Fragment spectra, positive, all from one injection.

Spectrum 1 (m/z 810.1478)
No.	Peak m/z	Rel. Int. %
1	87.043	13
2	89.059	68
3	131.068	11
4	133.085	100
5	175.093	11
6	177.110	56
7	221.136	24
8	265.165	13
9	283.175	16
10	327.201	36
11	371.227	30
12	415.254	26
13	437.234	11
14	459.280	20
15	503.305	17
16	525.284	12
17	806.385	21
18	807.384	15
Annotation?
Small ions: 87.043 C4H7O2+. Formula: undetermined. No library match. RT 3.9 min.

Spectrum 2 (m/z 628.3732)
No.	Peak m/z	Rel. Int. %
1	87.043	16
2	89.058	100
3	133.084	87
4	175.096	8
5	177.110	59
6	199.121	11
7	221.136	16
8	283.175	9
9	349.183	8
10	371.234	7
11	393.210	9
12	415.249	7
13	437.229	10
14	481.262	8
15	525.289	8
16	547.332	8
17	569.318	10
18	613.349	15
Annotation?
Best ion formula, uncertain: C32H54NO11+. This scan alone may not settle the call. Some main peaks are unassigned, so the spectrum may be mixed. RT 3.9 min.

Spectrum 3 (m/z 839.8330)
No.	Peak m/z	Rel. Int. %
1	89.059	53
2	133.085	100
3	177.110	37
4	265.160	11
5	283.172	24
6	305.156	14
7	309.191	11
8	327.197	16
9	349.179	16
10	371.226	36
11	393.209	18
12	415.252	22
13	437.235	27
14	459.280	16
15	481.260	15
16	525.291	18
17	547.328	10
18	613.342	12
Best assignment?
Small ions: 89.059 C4H9O2+. Commonly read as 89.059 (polyethylene glycol unit), though other structures fit. Formula: undetermined. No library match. RT 3.9 min.

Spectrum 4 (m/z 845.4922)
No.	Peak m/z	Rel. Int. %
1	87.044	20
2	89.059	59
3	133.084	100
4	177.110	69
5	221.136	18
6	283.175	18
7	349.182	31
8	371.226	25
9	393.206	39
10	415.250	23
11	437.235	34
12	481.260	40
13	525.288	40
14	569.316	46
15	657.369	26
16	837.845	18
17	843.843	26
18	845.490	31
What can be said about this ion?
Best ion formula, uncertain: C44H69N4O12+. This ion alone may not settle the call. Estimated probability 0.51. RT 3.9 min.
Assigned peaks: 845.490 = precursor; 657.369 = C31H53N4O11+ (loss of C13H16O); 569.316 = C27H45N4O9+; 481.260 = C29H37O6+; 371.226 = C16H35O9+; 87.044 = C4H7O2+

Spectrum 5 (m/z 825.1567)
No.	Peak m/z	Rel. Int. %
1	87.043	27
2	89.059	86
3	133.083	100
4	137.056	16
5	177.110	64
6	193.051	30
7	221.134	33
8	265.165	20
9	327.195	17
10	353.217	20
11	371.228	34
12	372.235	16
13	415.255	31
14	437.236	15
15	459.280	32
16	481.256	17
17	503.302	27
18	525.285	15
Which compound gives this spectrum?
Small ions: 89.059 C4H9O2+, 87.043 C4H7O2+. Commonly read as 89.059 (polyethylene glycol unit), though other structures fit. Formula: undetermined. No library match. RT 3.9 min.

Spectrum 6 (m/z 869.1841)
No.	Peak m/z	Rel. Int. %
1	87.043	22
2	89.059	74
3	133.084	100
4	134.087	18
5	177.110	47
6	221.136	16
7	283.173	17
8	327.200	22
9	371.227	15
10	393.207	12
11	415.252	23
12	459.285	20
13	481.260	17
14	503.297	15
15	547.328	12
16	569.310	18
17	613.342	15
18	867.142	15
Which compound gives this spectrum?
Small ions: 89.059 C4H9O2+, 87.043 C4H7O2+. Commonly read as 89.059 (polyethylene glycol unit), though other structures fit. Formula: undetermined. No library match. RT 3.9 min.

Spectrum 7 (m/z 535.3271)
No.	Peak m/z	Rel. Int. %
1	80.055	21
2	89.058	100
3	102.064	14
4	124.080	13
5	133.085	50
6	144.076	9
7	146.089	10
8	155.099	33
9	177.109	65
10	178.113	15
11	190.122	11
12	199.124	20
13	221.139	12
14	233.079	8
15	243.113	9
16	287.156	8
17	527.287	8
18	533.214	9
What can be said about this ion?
Best ion formula, uncertain: C30H47O8+. This scan alone may not settle the call. Some main peaks are unassigned, so the spectrum may be mixed. RT 4.0 min.

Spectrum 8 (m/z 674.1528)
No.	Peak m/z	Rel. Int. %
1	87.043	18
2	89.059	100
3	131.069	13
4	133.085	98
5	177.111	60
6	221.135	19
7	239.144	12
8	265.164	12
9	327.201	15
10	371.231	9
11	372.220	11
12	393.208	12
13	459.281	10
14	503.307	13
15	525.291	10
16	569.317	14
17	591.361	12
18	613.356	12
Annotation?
Small ions: 89.059 C4H9O2+, 87.043 C4H7O2+. Commonly read as 89.059 (polyethylene glycol unit), though other structures fit. Formula: undetermined. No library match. RT 4.0 min.

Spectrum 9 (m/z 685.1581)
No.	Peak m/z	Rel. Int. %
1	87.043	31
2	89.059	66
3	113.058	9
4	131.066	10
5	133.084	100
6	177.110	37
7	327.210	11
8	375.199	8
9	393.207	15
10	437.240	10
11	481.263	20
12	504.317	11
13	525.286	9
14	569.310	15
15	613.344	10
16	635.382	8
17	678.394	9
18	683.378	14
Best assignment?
Small ions: 89.059 C4H9O2+. Commonly read as 89.059 (polyethylene glycol unit), though other structures fit. Formula: undetermined. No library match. RT 4.0 min.

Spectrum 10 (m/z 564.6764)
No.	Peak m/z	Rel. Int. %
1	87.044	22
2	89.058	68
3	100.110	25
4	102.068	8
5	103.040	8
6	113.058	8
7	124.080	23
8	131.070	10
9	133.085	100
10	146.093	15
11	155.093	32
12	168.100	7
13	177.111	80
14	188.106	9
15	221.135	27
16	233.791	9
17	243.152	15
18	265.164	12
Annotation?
Small ions: 131.070 C6H11O3+, 103.040 C4H7O3+, 87.044 C4H7O2+. Formula: undetermined. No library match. RT 4.0 min.

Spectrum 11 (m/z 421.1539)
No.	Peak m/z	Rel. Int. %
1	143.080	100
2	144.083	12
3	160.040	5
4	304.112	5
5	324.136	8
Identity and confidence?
[M+H]+ of C22H21ClN6O; best candidate, uncertain: Losartan Carboxaldehyde, CCCCc1nc(Cl)c(C=O)n1Cc1ccc(-c2ccccc2-c2nn[nH]n2)cc1. This scan alone may not settle the call. Estimated probability 0.50. RT 4.0 min.
Possible structures for C22H21ClN6O [M+H]+ (probability): Losartan Carboxaldehyde, CCCCc1nc(Cl)c(C=O)n1Cc1ccc(-c2ccccc2-c2nn[nH]n2)cc1 50%; CCCCc1nc(Cl)c(C=O)n1Cc1ccc(-c2ccc(-c3nn[nH]n3)cc2)cc1 5%; not listed 45%

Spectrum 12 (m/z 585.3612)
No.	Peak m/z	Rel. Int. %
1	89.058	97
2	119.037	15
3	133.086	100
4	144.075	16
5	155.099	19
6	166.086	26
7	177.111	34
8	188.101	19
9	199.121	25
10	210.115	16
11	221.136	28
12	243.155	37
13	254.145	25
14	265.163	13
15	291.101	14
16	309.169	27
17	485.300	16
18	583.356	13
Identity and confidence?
Small ions: 133.086 C6H13O3+. Commonly read as 133.086 (polyethylene glycol unit), though other structures fit. Formula: undetermined. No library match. RT 4.0 min.

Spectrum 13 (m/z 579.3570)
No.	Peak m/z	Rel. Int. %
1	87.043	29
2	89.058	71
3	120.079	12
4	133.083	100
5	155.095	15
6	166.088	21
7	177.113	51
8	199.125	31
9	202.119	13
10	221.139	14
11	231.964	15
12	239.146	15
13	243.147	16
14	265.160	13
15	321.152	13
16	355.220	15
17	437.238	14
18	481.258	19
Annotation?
Small ions: 87.043 C4H7O2+. Formula: undetermined. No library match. RT 4.0 min.

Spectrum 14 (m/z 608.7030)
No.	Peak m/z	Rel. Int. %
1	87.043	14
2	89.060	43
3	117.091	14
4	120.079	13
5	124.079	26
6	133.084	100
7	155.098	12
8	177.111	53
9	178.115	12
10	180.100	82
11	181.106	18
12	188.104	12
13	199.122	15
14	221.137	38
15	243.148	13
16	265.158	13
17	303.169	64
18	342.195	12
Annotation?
Small ions: 117.091 C6H13O2+, 89.060 C4H9O2+, 87.043 C4H7O2+. Commonly read as 89.060 (polyethylene glycol unit), though other structures fit. Formula: undetermined. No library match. RT 4.0 min.

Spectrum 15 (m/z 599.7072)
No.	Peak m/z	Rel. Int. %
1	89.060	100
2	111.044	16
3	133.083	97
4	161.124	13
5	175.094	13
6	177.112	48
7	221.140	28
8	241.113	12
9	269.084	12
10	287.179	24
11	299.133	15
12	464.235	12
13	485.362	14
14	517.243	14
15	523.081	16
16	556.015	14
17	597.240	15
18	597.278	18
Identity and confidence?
Small ions: 111.044 C6H7O2+, 89.060 C4H9O2+. Commonly read as 89.060 (polyethylene glycol unit), though other structures fit. Formula: undetermined. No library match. RT 4.1 min.

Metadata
Species: Homo sapiens
Instrument: maXis impact HD
Study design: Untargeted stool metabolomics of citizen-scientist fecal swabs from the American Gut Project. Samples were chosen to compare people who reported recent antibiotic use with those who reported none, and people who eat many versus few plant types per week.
Material: stool (fecal swab)
Method: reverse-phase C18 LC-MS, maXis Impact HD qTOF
Extract: 90% ethanol-water
Dataset: American Gut Phase 1 - Metabolomics
Keywords: human, stool, fecal, metabolome
